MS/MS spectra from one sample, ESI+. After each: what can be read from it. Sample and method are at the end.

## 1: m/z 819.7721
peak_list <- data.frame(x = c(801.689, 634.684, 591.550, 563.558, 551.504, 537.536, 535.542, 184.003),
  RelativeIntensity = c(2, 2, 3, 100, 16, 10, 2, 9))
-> Composition C53H103O5+; not identified further. A better scan would help confirm this. It comes off at 4286 s.

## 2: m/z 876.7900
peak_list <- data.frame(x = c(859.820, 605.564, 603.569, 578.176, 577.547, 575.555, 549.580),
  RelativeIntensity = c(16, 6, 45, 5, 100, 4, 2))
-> Composition C55H106NO6+; not identified further. A better scan would help confirm this. It comes off at 4289 s.

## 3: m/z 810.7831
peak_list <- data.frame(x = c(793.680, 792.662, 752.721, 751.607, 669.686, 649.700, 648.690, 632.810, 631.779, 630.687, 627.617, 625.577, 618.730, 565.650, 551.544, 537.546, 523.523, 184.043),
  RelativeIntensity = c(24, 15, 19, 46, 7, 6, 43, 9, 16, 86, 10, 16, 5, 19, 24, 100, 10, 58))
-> Best ion formula, uncertain: C51H104NO5+. A better scan would help confirm this. It comes off at 4307 s.

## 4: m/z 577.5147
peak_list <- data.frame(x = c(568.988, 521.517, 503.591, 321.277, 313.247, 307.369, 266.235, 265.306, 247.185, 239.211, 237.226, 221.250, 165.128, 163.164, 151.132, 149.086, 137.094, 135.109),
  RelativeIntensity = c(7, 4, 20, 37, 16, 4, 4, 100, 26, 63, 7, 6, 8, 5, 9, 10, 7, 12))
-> Best ion formula, uncertain: C37H69O4+. It comes off at 4308 s.

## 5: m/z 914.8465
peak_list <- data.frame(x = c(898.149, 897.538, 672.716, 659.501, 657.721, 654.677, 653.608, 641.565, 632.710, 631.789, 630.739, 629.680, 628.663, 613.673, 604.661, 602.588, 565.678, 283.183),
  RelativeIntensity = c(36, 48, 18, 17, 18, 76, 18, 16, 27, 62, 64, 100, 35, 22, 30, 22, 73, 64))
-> Best ion formula, uncertain: C59H112NO5+. It comes off at 4313 s.

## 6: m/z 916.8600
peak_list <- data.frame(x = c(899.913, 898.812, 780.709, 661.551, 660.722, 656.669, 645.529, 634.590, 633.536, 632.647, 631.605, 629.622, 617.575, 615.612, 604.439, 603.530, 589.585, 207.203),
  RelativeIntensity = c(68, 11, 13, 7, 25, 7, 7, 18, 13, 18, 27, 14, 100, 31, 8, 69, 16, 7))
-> Best ion formula, uncertain: C59H114NO5+. It comes off at 4316 s.

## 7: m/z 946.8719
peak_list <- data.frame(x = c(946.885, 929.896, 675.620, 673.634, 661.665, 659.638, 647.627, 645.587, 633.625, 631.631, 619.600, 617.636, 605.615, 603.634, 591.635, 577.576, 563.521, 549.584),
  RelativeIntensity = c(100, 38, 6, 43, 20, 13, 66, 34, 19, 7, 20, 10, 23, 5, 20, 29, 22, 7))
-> Best ion formula, uncertain: C60H116NO6+. It comes off at 4318 s.

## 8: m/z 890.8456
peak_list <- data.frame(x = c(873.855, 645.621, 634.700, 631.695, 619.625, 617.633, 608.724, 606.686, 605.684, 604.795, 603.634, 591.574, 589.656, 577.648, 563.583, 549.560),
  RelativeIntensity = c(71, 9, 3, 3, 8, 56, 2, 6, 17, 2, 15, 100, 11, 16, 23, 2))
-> Best ion formula, uncertain: C57H112NO5+. It comes off at 4323 s.

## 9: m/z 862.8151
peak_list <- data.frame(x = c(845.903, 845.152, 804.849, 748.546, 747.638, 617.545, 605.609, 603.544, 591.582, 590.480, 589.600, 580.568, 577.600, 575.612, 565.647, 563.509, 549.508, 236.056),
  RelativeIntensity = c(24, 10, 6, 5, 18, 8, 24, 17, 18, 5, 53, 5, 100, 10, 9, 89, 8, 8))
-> Best ion formula, uncertain: C55H108NO5+. A better scan would help confirm this. It comes off at 4329 s.

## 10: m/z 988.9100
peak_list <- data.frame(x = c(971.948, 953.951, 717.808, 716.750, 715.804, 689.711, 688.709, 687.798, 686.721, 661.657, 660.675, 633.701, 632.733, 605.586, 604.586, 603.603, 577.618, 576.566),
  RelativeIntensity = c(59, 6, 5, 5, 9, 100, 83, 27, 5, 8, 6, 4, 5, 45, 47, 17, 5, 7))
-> Best ion formula, uncertain: C63H120NO6+. The selected precursor is its M+2 isotope peak. It comes off at 4345 s.

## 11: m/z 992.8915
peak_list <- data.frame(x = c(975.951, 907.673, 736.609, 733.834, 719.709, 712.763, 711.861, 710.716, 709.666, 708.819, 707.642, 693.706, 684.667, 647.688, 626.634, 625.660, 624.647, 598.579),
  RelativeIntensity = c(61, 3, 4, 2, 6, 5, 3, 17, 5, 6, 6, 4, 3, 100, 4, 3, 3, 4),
  ion = c(NA, NA, NA, NA, NA, "C50H98N+", NA, NA, "C45H89O5+", NA, NA, NA, NA, NA, NA, NA, NA, NA))
-> Best ion formula, uncertain: C65H118NO5+. A better scan would help confirm this. Estimated probability 0.69. It comes off at 4360 s.

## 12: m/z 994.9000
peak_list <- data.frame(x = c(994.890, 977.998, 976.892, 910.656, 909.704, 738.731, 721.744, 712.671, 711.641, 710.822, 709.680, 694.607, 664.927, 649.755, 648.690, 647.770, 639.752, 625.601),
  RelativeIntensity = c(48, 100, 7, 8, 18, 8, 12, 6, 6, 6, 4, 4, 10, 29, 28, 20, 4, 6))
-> Best ion formula, uncertain: C65H118NO5+. The selected precursor is its M+2 isotope peak. It comes off at 4361 s.

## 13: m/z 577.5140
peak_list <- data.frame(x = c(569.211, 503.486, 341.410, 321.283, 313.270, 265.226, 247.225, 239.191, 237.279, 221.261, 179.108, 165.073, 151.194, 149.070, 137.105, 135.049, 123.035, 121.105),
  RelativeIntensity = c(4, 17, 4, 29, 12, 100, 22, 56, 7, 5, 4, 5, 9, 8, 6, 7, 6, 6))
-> Composition C37H69O4+; not identified further. A better scan would help confirm this. It comes off at 4371 s.

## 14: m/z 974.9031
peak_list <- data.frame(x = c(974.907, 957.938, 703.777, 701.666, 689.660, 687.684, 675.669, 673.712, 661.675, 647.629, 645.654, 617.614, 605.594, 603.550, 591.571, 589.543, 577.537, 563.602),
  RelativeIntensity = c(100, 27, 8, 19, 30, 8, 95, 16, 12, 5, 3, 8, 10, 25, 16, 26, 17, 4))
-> Best ion formula, uncertain: C62H120NO6+. It comes off at 4395 s.

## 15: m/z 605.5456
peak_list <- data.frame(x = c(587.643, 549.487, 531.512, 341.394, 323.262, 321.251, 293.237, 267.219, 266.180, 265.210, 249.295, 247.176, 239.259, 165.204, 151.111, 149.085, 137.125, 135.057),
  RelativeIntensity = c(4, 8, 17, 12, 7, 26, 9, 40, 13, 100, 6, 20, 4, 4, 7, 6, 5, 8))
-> Composition C39H73O4+; not identified further. A better scan would help confirm this. It comes off at 4399 s.

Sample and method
Species: Homo sapiens
Mass spectrometer: LTQ Orbitrap Velos
Preparation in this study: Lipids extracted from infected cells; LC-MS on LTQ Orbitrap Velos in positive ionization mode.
Sample: strain: 2B4; material: cells; treatment: icSARS-CoV delta ORF6 mutant infection; time: 48 h post-infection; method: lipidomics, positive ionization, LTQ Orbitrap Velos; dose: MOI 5
Data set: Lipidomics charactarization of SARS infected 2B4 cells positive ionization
